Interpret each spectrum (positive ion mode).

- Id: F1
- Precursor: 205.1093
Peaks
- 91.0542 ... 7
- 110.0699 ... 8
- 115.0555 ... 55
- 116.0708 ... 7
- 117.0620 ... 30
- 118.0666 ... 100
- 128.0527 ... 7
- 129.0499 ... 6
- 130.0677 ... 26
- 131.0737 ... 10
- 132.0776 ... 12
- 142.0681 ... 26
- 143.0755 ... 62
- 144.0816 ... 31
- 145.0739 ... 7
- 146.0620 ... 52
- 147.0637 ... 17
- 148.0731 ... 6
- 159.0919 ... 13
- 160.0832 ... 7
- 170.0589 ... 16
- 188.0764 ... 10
Reads as calcium adduct ion (CaC6H19N3O2+). Estimated probability 0.71. Retention time: 102 s.

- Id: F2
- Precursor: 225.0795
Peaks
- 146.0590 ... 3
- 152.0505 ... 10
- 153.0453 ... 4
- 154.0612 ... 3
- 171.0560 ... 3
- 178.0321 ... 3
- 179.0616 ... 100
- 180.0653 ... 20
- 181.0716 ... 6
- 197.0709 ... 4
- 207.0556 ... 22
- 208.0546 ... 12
Best ion formula, uncertain: C12H9N4O+. Retention time: 176 s.

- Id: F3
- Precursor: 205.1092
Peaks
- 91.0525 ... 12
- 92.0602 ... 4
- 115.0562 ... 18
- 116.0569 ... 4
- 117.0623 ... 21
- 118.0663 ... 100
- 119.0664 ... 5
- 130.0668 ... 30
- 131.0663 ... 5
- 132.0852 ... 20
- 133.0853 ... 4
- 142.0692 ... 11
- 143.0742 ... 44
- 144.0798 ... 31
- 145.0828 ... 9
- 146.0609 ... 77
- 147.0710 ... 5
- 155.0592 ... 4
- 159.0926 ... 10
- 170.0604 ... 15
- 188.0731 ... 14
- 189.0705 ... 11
Reads as calcium adduct ion (CaC6H19N3O2+). Estimated probability 0.71. Retention time: 106 s.

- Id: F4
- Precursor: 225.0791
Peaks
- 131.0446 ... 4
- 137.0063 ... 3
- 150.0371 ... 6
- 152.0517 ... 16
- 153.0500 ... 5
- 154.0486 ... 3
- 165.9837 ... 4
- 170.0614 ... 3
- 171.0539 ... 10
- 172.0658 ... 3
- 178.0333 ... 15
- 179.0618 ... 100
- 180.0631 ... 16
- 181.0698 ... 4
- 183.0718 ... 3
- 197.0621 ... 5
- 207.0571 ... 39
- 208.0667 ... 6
Best ion formula, uncertain: C12H9N4O+. Retention time: 191 s.

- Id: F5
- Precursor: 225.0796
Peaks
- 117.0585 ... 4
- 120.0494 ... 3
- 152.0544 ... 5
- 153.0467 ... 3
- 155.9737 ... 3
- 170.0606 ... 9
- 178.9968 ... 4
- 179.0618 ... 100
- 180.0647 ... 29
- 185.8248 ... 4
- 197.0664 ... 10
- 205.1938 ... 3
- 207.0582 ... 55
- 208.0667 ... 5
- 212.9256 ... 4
Best ion formula, uncertain: C12H9N4O+. Retention time: 179 s.

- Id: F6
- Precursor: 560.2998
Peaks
- 70.0658 ... 6 <C4H8N+>
- 120.0839 ... 14
- 141.1048 ... 20
- 169.0988 ... 33 <C8H13N2O2+>
- 170.0969 ... 3
- 217.1353 ... 10 <C13H17N2O+>
- 227.1049 ... 4
- 245.1171 ... 100 <C15H17O3+>
- 246.1196 ... 12
- 298.1543 ... 6
- 316.1690 ... 8 <C10H26N3O8+>
- 392.1862 ... 10
Best ion formula, uncertain: C24H42N5O10+. A better scan would help confirm this. Estimated probability 0.74. Retention time: 141 s.
Possible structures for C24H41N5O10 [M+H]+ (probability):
- CCC(C)C(NC(=O)C(CCC(=O)O)NC(=O)C(N)C(C)O)C(=O)N1CCCC1C(=O)NC(C(=O)O)C(C)O (in silico) 8%
- CC(C)CC(NC(=O)C(CCC(=O)O)NC(=O)C(N)C(C)O)C(=O)N1CCCC1C(=O)NC(C(=O)O)C(C)O (in silico) 5%
- something else 87%

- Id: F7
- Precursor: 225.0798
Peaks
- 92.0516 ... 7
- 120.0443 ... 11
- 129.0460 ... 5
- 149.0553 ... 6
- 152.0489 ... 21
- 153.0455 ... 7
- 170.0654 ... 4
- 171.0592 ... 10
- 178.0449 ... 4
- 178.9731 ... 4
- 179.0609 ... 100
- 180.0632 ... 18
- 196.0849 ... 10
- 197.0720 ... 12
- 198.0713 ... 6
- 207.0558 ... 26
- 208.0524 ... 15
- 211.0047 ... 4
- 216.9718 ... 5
Best ion formula, uncertain: C12H9N4O+. Retention time: 167 s.

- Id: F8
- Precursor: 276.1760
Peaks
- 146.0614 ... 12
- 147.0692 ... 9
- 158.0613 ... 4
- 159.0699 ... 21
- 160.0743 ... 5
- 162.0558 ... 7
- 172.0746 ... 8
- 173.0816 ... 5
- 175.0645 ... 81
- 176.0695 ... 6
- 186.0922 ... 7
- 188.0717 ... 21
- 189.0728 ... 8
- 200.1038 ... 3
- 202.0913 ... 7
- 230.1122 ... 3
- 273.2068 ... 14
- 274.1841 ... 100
Reads as calcium adduct ion (CaC16H28O+). Estimated probability 0.73. Retention time: 260 s.

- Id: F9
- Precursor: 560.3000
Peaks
- 120.0829 ... 5
- 141.1042 ... 20
- 169.0979 ... 28 <C8H13N2O2+>
- 170.0991 ... 4
- 217.1329 ... 8 <C13H17N2O+>
- 245.1155 ... 100
- 246.1158 ... 11
- 298.1529 ... 3
- 316.1690 ... 11 <C10H26N3O8+>
- 392.1837 ... 8
Best ion formula, uncertain: C24H42N5O10+. A better scan would help confirm this. Estimated probability 0.62. Retention time: 143 s.
Possible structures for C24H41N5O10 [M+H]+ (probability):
- CCC(C)C(NC(=O)C(CCC(=O)O)NC(=O)C(N)C(C)O)C(=O)N1CCCC1C(=O)NC(C(=O)O)C(C)O (in silico) 6%
- CC(C)CC(NC(=O)C(CCC(=O)O)NC(=O)C(N)C(C)O)C(=O)N1CCCC1C(=O)NC(C(=O)O)C(C)O (in silico) 4%
- something else 90%

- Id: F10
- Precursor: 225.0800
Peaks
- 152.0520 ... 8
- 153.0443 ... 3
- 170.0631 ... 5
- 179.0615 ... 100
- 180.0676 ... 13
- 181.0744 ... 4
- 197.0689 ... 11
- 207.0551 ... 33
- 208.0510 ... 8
Best ion formula, uncertain: C12H9N4O+. Retention time: 181 s.

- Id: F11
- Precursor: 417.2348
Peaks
- 70.0679 ... 17
- 104.0498 ... 3
- 116.0713 ... 17 <C5H10NO2+>
- 120.0804 ... 19 <C8H10N+>
- 121.0840 ... 3
- 127.0892 ... 52
- 154.1008 ... 3
- 155.0823 ... 100 <C7H11N2O2+>
- 156.0876 ... 4
- 199.1133 ... 4
- 217.1377 ... 11
- 229.1497 ... 7
- 245.1321 ... 4
- 263.1375 ... 6 <C9H19N4O5+>
- 274.1589 ... 5
- 284.1419 ... 6
- 307.0210 ... 4
Best ion formula, uncertain: C18H33N4O7+. This spectrum alone may not be enough to confirm it. Estimated probability 0.57. Retention time: 147 s.

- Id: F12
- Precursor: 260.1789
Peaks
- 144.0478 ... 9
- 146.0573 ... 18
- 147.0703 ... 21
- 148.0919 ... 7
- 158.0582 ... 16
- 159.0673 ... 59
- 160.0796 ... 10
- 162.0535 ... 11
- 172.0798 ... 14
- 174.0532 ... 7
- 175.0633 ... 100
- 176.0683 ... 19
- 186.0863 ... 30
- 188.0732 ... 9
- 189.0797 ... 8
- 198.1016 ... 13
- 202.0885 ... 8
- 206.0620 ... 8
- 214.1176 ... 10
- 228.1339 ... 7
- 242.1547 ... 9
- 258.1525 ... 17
Best ion formula, uncertain: C15H22N3O+. This spectrum alone may not be enough to confirm it. Retention time: 185 s.

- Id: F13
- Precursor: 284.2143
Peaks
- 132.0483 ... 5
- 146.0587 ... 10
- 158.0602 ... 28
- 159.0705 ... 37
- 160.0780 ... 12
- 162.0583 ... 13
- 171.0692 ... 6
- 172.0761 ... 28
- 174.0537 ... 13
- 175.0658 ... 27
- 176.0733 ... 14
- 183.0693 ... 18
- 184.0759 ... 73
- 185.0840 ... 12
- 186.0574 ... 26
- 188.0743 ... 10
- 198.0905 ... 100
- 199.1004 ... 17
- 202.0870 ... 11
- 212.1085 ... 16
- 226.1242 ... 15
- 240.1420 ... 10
Reads as calcium adduct ion (CaC14H32N2O+). Estimated probability 0.91. Retention time: 262 s.

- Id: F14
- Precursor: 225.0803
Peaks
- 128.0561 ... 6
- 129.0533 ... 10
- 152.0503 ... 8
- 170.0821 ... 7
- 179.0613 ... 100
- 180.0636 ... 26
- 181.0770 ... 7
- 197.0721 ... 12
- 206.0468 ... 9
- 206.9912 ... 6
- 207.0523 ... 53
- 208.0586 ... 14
Best ion formula, uncertain: C12H9N4O+. Retention time: 161 s.

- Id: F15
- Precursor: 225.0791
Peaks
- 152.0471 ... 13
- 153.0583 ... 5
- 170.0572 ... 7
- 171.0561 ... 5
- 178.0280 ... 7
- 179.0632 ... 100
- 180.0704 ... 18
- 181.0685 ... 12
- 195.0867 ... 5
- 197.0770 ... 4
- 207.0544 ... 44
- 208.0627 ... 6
Best ion formula, uncertain: C12H9N4O+. Much of the strong signal is not assigned to this ion. Retention time: 168 s.

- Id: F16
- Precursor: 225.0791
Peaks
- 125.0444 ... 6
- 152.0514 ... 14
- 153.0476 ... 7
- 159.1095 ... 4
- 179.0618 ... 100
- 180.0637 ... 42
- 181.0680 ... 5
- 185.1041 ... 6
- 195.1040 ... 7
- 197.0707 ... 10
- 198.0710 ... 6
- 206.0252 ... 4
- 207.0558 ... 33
Best ion formula, uncertain: C12H9N4O+. A better scan would help confirm this. Retention time: 208 s.

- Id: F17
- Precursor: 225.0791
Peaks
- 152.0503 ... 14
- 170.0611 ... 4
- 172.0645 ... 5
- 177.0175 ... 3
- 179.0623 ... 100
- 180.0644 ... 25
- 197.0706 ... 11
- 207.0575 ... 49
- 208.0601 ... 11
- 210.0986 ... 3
Best ion formula, uncertain: C12H9N4O+. Much of the strong signal is not assigned to this ion. Retention time: 199 s.

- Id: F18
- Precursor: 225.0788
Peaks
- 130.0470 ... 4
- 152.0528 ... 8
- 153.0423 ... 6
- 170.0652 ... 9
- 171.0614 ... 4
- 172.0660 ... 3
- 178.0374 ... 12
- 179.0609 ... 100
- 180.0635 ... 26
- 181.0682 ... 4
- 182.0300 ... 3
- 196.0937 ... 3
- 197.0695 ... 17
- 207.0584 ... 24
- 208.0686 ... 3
Best ion formula, uncertain: C12H9N4O+. Retention time: 189 s.

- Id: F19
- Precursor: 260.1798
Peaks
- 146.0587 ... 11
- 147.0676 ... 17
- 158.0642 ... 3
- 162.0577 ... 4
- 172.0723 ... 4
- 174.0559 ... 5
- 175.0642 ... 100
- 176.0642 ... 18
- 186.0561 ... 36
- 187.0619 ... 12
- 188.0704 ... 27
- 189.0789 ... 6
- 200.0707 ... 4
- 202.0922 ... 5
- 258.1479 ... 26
Reads as calcium adduct ion (CaC11H28N2O2+). Estimated probability 0.64. Retention time: 262 s.

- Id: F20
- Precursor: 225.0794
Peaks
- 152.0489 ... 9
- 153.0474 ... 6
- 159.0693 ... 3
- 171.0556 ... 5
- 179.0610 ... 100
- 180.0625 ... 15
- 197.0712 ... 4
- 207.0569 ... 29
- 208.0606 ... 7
Best ion formula, uncertain: C12H9N4O+. Retention time: 201 s.

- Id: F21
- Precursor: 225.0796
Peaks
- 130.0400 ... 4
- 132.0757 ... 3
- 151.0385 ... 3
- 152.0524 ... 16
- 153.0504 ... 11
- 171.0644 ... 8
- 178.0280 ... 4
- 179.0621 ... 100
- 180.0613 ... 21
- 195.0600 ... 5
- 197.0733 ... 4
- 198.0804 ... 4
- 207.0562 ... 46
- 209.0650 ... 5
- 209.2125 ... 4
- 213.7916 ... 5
Best ion formula, uncertain: C12H9N4O+. Retention time: 171 s.

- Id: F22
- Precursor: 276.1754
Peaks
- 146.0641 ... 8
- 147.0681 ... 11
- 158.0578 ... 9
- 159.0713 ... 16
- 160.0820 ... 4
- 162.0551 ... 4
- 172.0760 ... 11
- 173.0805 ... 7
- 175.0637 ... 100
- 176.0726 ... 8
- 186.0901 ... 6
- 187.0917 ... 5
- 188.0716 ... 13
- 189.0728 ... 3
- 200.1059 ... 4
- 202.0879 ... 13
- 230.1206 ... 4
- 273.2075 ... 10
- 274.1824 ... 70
Reads as calcium adduct ion (CaC16H28O+). Estimated probability 0.73. Retention time: 247 s.

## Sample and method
Sample origin: Pseudomonas aeruginosa
Acquired on: microTOF LC
Study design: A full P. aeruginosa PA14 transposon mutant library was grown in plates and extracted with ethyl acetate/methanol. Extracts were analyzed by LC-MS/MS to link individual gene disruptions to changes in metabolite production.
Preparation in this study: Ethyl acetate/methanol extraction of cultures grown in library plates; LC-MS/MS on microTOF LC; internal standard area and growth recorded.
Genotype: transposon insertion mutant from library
Extract: ethyl acetate/methanol
Strain: PA14
Data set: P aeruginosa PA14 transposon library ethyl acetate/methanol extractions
